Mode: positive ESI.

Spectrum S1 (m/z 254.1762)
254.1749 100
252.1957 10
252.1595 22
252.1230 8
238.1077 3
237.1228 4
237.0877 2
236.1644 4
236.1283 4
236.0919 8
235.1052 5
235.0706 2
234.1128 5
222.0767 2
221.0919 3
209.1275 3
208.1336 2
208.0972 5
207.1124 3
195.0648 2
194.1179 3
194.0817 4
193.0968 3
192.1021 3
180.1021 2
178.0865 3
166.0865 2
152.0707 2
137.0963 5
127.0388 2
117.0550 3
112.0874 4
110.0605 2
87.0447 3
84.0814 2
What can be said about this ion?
C14H24NO3+; most likely C14H23NO3 as [M+H]+. No structure assigned. Observed at 162 s.

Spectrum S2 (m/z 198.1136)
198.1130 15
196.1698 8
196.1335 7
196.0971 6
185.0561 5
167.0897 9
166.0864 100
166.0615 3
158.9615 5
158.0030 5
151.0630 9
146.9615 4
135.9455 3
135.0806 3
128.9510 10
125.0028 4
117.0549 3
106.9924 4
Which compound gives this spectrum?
C10H16NO3+; most likely C10H15NO3 as [M+H]+. No structure assigned. Observed at 162 s.
Fragment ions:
166.0864: C9H12NO2+ (CH4O lost)
198.1130: C10H16NO3+ precursor

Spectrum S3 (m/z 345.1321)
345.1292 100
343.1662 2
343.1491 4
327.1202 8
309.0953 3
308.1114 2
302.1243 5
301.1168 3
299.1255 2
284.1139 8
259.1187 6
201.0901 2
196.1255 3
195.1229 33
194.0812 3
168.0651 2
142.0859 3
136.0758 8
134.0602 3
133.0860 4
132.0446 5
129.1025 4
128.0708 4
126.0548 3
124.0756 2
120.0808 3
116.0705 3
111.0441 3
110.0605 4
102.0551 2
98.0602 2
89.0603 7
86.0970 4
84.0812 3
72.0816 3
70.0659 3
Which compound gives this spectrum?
Mass differences fit H2O to 327.1202. Fragments with one fitting formula: 120.0808 C8H10N+, 116.0705 C5H10NO2+, 110.0605 C6H8NO+, 102.0551 C4H8NO2+, 89.0603 C4H9O2+, 86.0970 C5H12N+, 84.0812 C5H10N+, 72.0816 C4H10N+, 70.0659 C4H8N+. Possible markers: 89.0603 (polyethylene glycol unit). Tentative formulas, best first: C14H21N2O8+ (92% of fragment height). Observed at 163 s.

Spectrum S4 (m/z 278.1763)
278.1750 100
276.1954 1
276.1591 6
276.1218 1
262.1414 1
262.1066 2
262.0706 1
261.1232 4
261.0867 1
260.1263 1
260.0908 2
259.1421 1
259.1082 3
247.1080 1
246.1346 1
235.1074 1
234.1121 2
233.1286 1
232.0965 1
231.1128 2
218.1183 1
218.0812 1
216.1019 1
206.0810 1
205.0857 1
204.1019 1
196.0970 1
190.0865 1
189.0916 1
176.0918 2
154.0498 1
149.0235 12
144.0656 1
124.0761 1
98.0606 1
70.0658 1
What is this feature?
Best ion formula, uncertain: C16H24NO3+. Observed at 163 s.

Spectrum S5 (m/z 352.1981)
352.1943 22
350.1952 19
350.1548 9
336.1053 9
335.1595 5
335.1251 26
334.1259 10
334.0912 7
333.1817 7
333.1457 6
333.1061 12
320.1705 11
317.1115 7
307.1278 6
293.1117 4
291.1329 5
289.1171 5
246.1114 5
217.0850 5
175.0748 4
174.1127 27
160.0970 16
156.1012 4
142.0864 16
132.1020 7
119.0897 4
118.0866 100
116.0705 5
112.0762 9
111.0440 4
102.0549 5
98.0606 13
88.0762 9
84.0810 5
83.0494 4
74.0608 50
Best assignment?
Best ion formula, uncertain: C15H30NO8+. This scan alone may not settle the call. Observed at 164 s.
Fragment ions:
74.0608: C3H8NO+
83.0494: C5H7O+
84.0810: C5H10N+
88.0762: C4H10NO+
98.0606: C5H8NO+
102.0549: C4H8NO2+
111.0440: C6H7O2+
112.0762: C6H10NO+
116.0705: C5H10NO2+
118.0866: C5H12NO2+
132.1020: C6H14NO2+
142.0864: C7H12NO2+
160.0970: C7H14NO3+
174.1127: C8H16NO3+
175.0748: C11H11O2+
320.1705: C14H26NO7+ (CH4O lost)
352.1943: C15H30NO8+ precursor

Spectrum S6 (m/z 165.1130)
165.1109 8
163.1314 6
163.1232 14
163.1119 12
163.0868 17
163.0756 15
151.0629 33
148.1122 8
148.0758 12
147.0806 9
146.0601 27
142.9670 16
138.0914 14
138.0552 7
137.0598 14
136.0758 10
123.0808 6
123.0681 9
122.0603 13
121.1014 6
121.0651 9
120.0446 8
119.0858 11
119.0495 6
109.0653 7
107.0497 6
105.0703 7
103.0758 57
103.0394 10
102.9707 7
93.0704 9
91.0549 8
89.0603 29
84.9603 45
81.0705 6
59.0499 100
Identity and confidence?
C7H17O4+; most likely C7H16O4 as [M+H]+. No structure assigned. Observed at 164 s.

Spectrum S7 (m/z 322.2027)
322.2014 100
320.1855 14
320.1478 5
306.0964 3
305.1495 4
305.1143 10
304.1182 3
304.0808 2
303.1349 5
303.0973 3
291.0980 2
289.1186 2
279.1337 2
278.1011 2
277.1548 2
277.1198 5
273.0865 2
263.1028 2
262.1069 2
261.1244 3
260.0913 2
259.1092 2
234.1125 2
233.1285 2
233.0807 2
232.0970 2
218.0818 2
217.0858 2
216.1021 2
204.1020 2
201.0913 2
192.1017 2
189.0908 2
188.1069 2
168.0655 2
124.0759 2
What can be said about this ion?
Best ion formula, uncertain: C18H28NO4+. This spectrum alone may not be enough to confirm it. Observed at 165 s.

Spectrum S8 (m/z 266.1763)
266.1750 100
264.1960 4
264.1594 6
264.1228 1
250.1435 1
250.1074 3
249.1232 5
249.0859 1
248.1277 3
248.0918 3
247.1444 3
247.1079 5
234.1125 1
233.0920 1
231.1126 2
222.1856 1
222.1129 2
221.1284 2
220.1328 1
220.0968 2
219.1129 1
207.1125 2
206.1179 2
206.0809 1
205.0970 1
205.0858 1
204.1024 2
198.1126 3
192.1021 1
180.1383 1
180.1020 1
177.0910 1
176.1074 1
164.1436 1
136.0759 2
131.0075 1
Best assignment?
Best ion formula, uncertain: C15H24NO3+. Observed at 165 s.

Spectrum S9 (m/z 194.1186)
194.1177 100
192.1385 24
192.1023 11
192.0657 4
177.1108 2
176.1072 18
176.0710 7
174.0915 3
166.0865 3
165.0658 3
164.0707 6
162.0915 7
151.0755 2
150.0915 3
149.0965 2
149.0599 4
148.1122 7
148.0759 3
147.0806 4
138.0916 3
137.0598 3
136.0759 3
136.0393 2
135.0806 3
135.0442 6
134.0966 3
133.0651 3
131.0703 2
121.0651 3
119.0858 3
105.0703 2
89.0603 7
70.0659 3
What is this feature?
C11H16NO2+; most likely C11H15NO2 as [M+H]+. No structure assigned. Observed at 165 s.
Fragment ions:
70.0659: C4H8N+
105.0703: C8H9+ (C3H7NO2 lost)
119.0858: C9H11+ (C2H5NO2 lost)
121.0651: C8H9O+ (C3H7NO lost)
133.0651: C9H9O+ (C2H7NO lost)
134.0966: C9H12N+ (C2H4O2 lost)
135.0442: C8H7O2+ (C3H9N lost)
135.0806: C9H11O+ (C2H5NO lost)
136.0393: C7H6NO2+ (C4H10 lost)
136.0759: C8H10NO+ (C3H6O lost)
137.0598: C8H9O2+ (C3H7N lost)
138.0916: C8H12NO+ (C3H4O lost)
147.0806: C10H11O+ (CH5NO lost)
148.0759: C9H10NO+ (C2H6O lost)
148.1122: C10H14N+ (CH2O2 lost)
149.0599: C9H9O2+ (C2H7N lost)
149.0965: C10H13O+ (CH3NO lost)
150.0915: C9H12NO+ (C2H4O lost)
151.0755: C9H11O2+ (C2H5N lost)
162.0915: C10H12NO+ (CH4O lost)
164.0707: C9H10NO2+ (C2H6 lost)
166.0865: C9H12NO2+ (C2H4 lost)
176.1072: C11H14NO+ (H2O lost)
194.1177: C11H16NO2+ precursor

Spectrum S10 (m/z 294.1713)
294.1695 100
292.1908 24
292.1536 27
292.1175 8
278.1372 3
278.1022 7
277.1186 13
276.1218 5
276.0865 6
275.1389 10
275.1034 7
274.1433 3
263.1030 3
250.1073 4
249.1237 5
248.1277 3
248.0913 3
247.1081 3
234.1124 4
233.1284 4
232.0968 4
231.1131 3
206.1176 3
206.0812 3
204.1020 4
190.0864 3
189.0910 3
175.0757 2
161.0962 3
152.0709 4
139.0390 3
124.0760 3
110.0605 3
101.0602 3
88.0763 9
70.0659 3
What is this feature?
Best ion formula, uncertain: C16H24NO4+. This spectrum alone may not be enough to confirm it. Observed at 165 s.

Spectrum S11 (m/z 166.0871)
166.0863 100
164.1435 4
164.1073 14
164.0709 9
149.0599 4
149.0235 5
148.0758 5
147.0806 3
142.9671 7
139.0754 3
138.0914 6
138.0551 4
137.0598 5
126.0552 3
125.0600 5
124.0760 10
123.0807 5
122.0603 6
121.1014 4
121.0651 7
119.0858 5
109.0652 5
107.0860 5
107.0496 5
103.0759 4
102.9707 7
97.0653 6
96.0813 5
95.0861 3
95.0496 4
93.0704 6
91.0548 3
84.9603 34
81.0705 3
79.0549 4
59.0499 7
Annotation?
Composition C9H12NO2+; not identified further. Observed at 167 s.
Fragment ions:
59.0499: C3H7O+
79.0549: C6H7+ (C3H5NO2 lost)
81.0705: C6H9+ (C3H3NO2 lost)
91.0548: C7H7+ (C2H5NO2 lost)
93.0704: C7H9+ (C2H3NO2 lost)
95.0496: C6H7O+ (C3H5NO lost)
95.0861: C7H11+ (C2HNO2 lost)
96.0813: C6H10N+ (C3H2O2 lost)
97.0653: C6H9O+ (C3H3NO lost)
107.0496: C7H7O+ (C2H5NO lost)
107.0860: C8H11+ (CHNO2 lost)
109.0652: C7H9O+ (C2H3NO lost)
121.0651: C8H9O+ (CH3NO lost)
122.0603: C7H8NO+ (C2H4O lost)
123.0807: C8H11O+ (HNCO lost)
124.0760: C7H10NO+ (C2H2O lost)
125.0600: C7H9O2+ (C2H3N lost)
126.0552: C6H8NO2+ (C3H4 lost)
137.0598: C8H9O2+ (CH3N lost)
138.0551: C7H8NO2+ (C2H4 lost)
138.0914: C8H12NO+ (CO lost)
139.0754: C8H11O2+ (HCN lost)
148.0758: C9H10NO+ (H2O lost)
149.0599: C9H9O2+ (NH3 lost)
166.0863: C9H12NO2+ precursor
Chance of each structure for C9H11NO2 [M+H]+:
Phenylalanine, NC(Cc1ccccc1)C(=O)O, p=0.08
Methacetin, COc1ccc(NC(C)=O)cc1, p=0.04
O=C1CCC2=C(CCCC2=O)N1, p=0.04
5,6,7,8-tetrahydro-1H-quinoline-2,4-dione, O=C1CC(=O)C2=C(CCCC2)N1, p=0.03
other, p=0.81

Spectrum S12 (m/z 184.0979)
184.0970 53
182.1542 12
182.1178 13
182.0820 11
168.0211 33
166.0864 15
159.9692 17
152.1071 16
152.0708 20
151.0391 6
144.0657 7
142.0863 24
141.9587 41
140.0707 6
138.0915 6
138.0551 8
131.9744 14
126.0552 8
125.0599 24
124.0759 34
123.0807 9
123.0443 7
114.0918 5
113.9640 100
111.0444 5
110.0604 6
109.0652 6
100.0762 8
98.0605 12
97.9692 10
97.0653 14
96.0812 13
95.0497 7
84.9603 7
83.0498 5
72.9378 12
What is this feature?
Best ion formula, uncertain: C9H14NO3+. Observed at 167 s.

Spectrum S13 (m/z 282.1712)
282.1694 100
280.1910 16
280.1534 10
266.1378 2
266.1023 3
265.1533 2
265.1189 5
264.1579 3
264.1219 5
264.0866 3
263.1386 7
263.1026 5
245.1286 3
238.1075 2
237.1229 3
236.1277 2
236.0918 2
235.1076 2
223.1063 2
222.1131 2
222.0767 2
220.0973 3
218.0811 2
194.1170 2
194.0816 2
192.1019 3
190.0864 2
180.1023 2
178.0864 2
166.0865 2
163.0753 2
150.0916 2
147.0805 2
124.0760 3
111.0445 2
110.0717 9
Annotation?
C15H24NO4+; most likely C15H23NO4 as [M+H]+. No structure assigned. Observed at 167 s.

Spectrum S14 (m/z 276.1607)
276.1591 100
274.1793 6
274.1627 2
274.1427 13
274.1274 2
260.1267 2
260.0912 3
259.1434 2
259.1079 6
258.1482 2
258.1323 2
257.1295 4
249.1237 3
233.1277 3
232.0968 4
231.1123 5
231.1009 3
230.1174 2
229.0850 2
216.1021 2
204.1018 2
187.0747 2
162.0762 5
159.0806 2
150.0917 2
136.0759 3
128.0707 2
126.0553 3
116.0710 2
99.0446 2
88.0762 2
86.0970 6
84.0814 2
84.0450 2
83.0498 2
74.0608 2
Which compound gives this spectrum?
Best ion formula, uncertain: C16H22NO3+. This spectrum alone may not be enough to confirm it. Observed at 167 s.

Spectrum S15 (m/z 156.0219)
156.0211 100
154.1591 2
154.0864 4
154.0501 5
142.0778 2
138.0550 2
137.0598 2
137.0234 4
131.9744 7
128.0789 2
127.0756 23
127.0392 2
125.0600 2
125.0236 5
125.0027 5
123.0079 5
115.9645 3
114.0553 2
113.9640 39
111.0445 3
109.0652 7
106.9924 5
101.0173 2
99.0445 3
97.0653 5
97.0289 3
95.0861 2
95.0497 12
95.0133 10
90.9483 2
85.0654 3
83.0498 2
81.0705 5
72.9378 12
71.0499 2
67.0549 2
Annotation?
Fragments with one fitting formula: 95.0497 C6H7O+, 67.0549 C5H7+. Observed at 168 s.

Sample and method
Listed for the study as a whole: Synechococcus, environmental samples
Mass spectrometer: Q Exactive HF-X
Preparation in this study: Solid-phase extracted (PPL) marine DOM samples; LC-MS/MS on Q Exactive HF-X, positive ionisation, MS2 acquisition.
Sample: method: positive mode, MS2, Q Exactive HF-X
Dataset: DOM Interlab-LCMS 2021 - lab 18
Accession: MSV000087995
